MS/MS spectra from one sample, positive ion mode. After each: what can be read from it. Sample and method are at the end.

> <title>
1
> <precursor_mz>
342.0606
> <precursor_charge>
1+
342.0604 | 50 = C17H12NO7+ (precursor); 314.0661 | 30 = C16H12NO6+
297.0576 | 9; 296.0547 | 100 = C16H10NO5+
291.1014 | 15; 269.0629 | 6
268.0602 | 61 = C15H10NO4+; 240.0665 | 9
222.0394 | 52 = C10H8NO5+; 204.0294 | 10 = C10H6NO4+
189.0910 | 10; 187.0752 | 10
178.0500 | 11 = C9H8NO3+; 137.0596 | 37
END
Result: [M+H]+ of C17H11NO7; best candidate, uncertain: O=C(O)c1cc2cc(O)c(O)cc2c(C(=O)c2ccc(O)c(O)c2)n1. Likely class: Isoquinolines and derivatives. Retention time: 491 s.
Structure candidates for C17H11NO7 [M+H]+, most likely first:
O=C(O)c1cc2cc(O)c(O)cc2c(C(=O)c2ccc(O)c(O)c2)n1, p=0.64
O=C=C1c2cc(O)c(O)cc2C(C(=O)c2ccc(O)c(O)c2)=NC1O, p=0.07
trididemnic acid B, O=C(O)c1cc(O)c2c(C(=O)c3ccc(O)c(O)c3)ccc(O)c2n1, p=0.07
other, p=0.22

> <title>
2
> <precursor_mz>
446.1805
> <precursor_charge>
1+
236.0892 | 7; 235.0835 | 100 = C12H13NO4+•
234.0762 | 48 = C12H12NO4+; 222.0759 | 24 = C11H12NO4+
211.0963 | 48 = C11H15O4+; 193.0857 | 79 = C11H13O3+
191.0888 | 5; 190.0859 | 73 = C11H12NO2+
189.0782 | 6; 188.0704 | 40 = C11H10NO2+
176.0706 | 27 = C10H10NO2+; 167.0699 | 5 = C9H11O3+
161.0606 | 5; 73.0467 | 7
END
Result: Ion formula probably C23H28NO8+. Retention time: 492 s.

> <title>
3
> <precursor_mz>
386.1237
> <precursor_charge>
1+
386.1217 | 100 = C20H20NO7+ (precursor); 341.1221 | 8
340.1174 | 47 = C19H18NO5+; 324.0824 | 4
308.0918 | 5 = C18H14NO4+; 248.0913 | 15 = C13H14NO4+
243.7324 | 4; 235.0841 | 22 = C12H13NO4+•
222.0760 | 7 = C11H12NO4+; 190.0862 | 28 = C11H12NO2+
162.0555 | 7 = C9H8NO2+; 137.0601 | 6 = C8H9O2+
123.0441 | 6 = C7H7O2+; 103.9858 | 4
END
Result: Ion formula probably C20H20NO7+. Retention time: 494 s.
Structure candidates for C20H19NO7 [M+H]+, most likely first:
COc1cc(C=C2C(=O)NC(c3ccc(O)c(OC)c3)C2C(=O)O)ccc1O, p=0.05
O=C(O)C(Cc1ccc(O)cc1)N1C(=O)CC(Cc2ccc(O)cc2O)C1=O, p=0.05
other, p=0.90

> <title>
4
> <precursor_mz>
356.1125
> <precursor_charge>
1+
356.1123 | 100 = C19H18NO6+ (precursor); 311.1110 | 4
310.1066 | 44 = C18H16NO4+; 296.0910 | 4 = C17H14NO4+
295.0821 | 5; 250.1888 | 2
249.1845 | 31; 206.0445 | 3 = C10H8NO4+
177.0908 | 16 = C11H13O2+; 176.1192 | 10
165.0541 | 5 = C9H9O3+; 161.0957 | 35 = C11H13O+
123.0436 | 1; 118.0774 | 7 = C9H10+•
END
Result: Ion C19H18NO6+, likely [M+H]+ of C19H17NO6; structure open. Retention time: 494 s.

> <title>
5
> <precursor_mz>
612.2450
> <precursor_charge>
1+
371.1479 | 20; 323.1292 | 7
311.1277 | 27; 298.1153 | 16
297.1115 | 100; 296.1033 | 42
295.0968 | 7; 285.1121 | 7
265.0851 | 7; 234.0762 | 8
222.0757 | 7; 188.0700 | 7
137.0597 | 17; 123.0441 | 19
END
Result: Small ions: 123.0441 C7H7O2+. Tentative formulas, best first: C32H38NO11+ (score 0.20, explains 94%). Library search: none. Retention time: 496 s.

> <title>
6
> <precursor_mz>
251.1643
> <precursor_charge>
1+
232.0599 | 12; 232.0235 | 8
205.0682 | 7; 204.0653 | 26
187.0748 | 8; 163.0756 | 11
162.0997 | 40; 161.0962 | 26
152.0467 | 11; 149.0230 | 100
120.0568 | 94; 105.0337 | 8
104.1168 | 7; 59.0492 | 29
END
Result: Ion C15H23O3+, likely [M+H]+ of C15H22O3; structure open. Retention time: 497 s.

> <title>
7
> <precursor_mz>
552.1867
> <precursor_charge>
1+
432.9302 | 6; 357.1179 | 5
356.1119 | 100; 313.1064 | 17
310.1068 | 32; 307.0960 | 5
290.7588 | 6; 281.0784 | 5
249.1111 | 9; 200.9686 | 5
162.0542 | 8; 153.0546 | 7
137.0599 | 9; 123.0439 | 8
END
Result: Small ions: 153.0546 C8H9O3+, 123.0439 C7H7O2+. No formula scored well. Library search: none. Retention time: 497 s.

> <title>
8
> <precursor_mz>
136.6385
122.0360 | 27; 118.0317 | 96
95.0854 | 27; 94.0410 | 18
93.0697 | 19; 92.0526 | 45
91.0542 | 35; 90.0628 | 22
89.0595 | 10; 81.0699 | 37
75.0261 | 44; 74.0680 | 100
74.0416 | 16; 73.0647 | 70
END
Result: No formula scored well. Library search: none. Retention time: 498 s.

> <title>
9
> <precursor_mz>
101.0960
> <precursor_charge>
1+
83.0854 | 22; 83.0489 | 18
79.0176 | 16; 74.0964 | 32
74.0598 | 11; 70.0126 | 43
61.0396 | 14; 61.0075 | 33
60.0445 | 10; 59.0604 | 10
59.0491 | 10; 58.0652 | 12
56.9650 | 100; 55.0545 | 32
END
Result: Ion C6H13O+, likely [M+H]+ of C6H12O; structure open. Some main peaks are unassigned, so the spectrum may be mixed. Retention time: 500 s.

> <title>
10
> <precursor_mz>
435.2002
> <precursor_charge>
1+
326.1863 | 4; 287.1282 | 8 = C17H19O4+
255.1034 | 5; 219.1014 | 12 = C13H15O3+
207.1012 | 59 = C12H15O3+; 189.0904 | 100 = C12H13O2+
163.0747 | 5 = C10H11O2+; 161.0592 | 52 = C10H9O2+
157.0830 | 14; 151.0751 | 20 = C9H11O2+
149.0598 | 8 = C9H9O2+; 137.0595 | 19 = C8H9O2+
123.0437 | 6 = C7H7O2+; 98.9837 | 5
END
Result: Ion C23H31O8+, likely [M+H]+ of C23H30O8; structure open. Retention time: 501 s.
Structure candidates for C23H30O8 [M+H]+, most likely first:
COc1cc(C2Oc3c(OC)cc(CCCO)cc3C2CO)ccc1OC(CO)CO, p=0.26
COc1cc(C2Oc3c(OC)cc(CCCO)cc3C2CO)ccc1OC(O)CCO, p=0.05
other, p=0.69

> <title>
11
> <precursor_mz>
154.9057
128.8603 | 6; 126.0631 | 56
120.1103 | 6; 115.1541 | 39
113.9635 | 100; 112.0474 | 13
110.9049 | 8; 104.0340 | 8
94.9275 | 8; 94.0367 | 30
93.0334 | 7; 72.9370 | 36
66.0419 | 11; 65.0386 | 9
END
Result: No formula scored well. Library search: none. Retention time: 501 s.

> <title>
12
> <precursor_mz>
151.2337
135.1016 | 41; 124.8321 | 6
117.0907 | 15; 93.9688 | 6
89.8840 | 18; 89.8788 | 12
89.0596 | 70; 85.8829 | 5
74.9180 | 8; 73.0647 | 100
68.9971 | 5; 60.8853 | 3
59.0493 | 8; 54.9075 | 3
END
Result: No formula scored well. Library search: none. Retention time: 502 s.

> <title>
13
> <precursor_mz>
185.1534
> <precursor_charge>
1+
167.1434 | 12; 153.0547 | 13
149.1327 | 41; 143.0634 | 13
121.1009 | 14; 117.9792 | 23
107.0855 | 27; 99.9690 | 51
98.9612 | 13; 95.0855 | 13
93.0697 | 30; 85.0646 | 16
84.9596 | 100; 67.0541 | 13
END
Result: Ion C11H21O2+, likely [M+H]+ of C11H20O2; structure open. Retention time: 502 s.

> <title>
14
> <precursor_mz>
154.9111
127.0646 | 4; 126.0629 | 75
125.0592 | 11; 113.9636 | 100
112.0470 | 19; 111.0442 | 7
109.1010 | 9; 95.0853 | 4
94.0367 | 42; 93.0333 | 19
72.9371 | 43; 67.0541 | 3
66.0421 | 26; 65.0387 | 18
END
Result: No formula scored well. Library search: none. Retention time: 503 s.

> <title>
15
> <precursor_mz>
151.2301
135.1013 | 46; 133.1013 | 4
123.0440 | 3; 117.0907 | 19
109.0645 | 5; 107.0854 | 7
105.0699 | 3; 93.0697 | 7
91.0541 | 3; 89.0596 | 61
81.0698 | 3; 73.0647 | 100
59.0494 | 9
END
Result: No formula scored well. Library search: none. Retention time: 503 s.

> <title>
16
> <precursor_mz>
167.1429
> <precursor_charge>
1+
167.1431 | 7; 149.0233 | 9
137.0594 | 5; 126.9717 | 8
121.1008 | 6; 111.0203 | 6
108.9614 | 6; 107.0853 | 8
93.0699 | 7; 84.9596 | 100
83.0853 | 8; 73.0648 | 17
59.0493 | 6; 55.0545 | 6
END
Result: Ion C11H19O+, likely [M+H]+ of C11H18O; structure open. Some main peaks are unassigned, so the spectrum may be mixed. Retention time: 503 s.

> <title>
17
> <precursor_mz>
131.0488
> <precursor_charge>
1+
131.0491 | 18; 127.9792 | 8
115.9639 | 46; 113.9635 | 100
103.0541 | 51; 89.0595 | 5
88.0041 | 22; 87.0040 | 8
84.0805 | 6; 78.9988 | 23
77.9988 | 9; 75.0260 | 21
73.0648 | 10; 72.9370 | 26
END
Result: Ion formula probably C9H7O+. May be an in-source fragment. Some main peaks are unassigned, so the spectrum may be mixed. Retention time: 504 s.

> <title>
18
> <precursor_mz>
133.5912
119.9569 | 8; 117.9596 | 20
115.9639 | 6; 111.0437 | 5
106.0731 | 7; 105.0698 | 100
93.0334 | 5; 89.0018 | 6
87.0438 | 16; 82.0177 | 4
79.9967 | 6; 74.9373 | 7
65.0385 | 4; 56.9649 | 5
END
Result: No formula scored well. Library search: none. Retention time: 505 s.

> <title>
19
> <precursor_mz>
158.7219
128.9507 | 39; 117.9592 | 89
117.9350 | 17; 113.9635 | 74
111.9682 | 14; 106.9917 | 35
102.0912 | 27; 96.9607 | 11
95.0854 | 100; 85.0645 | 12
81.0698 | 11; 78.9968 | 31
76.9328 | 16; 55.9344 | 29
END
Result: No formula scored well. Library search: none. Retention time: 505 s.

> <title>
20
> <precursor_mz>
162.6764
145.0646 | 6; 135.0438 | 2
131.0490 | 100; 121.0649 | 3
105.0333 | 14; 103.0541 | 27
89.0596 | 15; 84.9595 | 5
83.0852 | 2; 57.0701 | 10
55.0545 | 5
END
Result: No formula scored well. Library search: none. Retention time: 505 s.

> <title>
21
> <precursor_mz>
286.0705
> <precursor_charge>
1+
286.0704 | 53 = C15H12NO5+ (precursor); 276.1822 | 3
259.0793 | 4; 258.0759 | 100 = C14H12NO4+
245.0397 | 4; 240.0652 | 53 = C14H10NO3+
181.0496 | 7 = C9H9O4+; 167.0706 | 4
161.0596 | 5 = C10H9O2+; 160.9759 | 4
137.0233 | 3; 98.9840 | 5
69.0698 | 3; 62.9996 | 4
END
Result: Ion C15H12NO5+, likely [M+H]+ of C15H11NO5; structure open. Retention time: 508 s.

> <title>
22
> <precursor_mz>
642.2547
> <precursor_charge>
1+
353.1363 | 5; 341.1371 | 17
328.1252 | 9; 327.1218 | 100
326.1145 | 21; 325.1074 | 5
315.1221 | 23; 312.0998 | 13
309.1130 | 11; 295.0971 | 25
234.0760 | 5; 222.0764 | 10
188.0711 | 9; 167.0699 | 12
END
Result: Tentative formulas, best first: C33H40NO12+ (score 0.50, explains 100%). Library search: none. Retention time: 510 s.

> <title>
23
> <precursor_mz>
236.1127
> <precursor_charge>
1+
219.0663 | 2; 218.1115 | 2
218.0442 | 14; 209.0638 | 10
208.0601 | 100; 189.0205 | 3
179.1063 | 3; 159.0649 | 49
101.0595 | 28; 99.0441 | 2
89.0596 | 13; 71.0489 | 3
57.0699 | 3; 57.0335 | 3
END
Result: Ion C9H18NO6+, likely [M+NH4]+ of C9H14O6; structure open. Retention time: 512 s.

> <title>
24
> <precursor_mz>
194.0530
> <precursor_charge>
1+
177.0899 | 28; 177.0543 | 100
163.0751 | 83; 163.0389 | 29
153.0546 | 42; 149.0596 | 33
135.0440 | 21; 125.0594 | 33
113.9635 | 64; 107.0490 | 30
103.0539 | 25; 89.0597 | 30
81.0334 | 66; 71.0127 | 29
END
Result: Ion formula probably C10H9O4+. What was isolated is the M+1 isotope of that ion. Retention time: 512 s.

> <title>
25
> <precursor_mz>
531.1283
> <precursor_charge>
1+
379.0796 | 100 = C21H15O7+; 335.0567 | 6
297.1139 | 7; 283.0621 | 6
281.0798 | 7 = C17H13O4+; 269.0781 | 8
257.0448 | 10 = C14H9O5+; 207.0647 | 20 = C11H11O4+
179.0694 | 9 = C10H11O3+; 177.0542 | 6 = C10H9O3+
161.0590 | 20 = C10H9O2+; 153.0543 | 20 = C8H9O3+
137.0597 | 54 = C8H9O2+; 123.0438 | 29 = C7H7O2+
END
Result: Ion C29H23O10+, likely [M+H]+ of C29H22O10; structure open. Retention time: 514 s.
Structure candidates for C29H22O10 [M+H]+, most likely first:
Oc1cc(O)cc(-c2c(-c3ccc(O)cc3O)oc3c4c(cc(O)c23)OC(c2ccc(O)c(O)c2)C(O)C4)c1 (in silico), p=0.05
O=C1c2c(cc(O)c3c2OC(c2ccc(O)cc2)C3c2cc(O)cc(O)c2)OC(c2ccc(O)c(O)c2)C1O, p=0.04
Oc1cc(O)cc(-c2c(-c3ccc(O)c(O)c3)oc3c4c(cc(O)c23)OC(c2ccc(O)c(O)c2)C(O)C4)c1 (in silico), p=0.04
other, p=0.87

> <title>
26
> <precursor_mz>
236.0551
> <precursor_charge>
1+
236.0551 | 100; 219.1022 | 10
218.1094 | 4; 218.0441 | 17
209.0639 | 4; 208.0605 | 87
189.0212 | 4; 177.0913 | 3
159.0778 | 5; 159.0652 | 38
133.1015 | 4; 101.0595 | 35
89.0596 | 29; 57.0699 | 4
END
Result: Ion C11H10NO5+, likely [M+H]+ of C11H9NO5; structure open. Retention time: 516 s.

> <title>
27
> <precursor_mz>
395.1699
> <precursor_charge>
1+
314.7622 | 14; 294.1509 | 17
289.3187 | 14; 249.1114 | 13 = C14H17O4+
233.1166 | 100 = C14H17O3+; 201.0916 | 74 = C13H13O2+
178.9930 | 13; 173.0962 | 26 = C12H13O+
153.0546 | 23 = C8H9O3+; 145.1014 | 10 = C11H13+
145.0654 | 14 = C10H9O+; 137.0591 | 15 = C8H9O2+
85.0283 | 33 = C4H5O2+; 71.0490 | 25 = C4H7O+
END
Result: Ion formula probably C20H27O8+. Retention time: 517 s.

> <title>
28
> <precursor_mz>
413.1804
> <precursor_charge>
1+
251.1266 | 17 = C14H19O4+; 249.1121 | 64 = C14H17O4+
235.0837 | 48; 233.1163 | 87 = C14H17O3+
233.0970 | 14; 221.1165 | 16 = C13H17O3+
219.1013 | 100 = C13H15O3+; 201.0912 | 74 = C13H13O2+
190.0857 | 90; 173.0960 | 25 = C12H13O+
153.0178 | 19 = C7H5O4+; 145.0643 | 16 = C10H9O+
73.0281 | 29 = C3H5O2+; 71.0490 | 15 = C4H7O+
END
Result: Ion formula probably C20H29O9+. Retention time: 519 s.

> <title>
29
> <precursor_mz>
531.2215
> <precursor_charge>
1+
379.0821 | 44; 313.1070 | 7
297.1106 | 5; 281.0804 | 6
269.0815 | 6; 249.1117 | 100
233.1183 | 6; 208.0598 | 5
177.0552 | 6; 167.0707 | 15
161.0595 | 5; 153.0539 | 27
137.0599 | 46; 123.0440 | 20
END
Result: Small ions: 167.0707 C9H11O3+, 137.0599 C8H9O2+, 123.0440 C7H7O2+. No formula scored well. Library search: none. Retention time: 519 s.

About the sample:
Listed for the study as a whole: Aspergillaceae sp., Meruliaceae sp.
MS platform: Q Exactive Plus
Run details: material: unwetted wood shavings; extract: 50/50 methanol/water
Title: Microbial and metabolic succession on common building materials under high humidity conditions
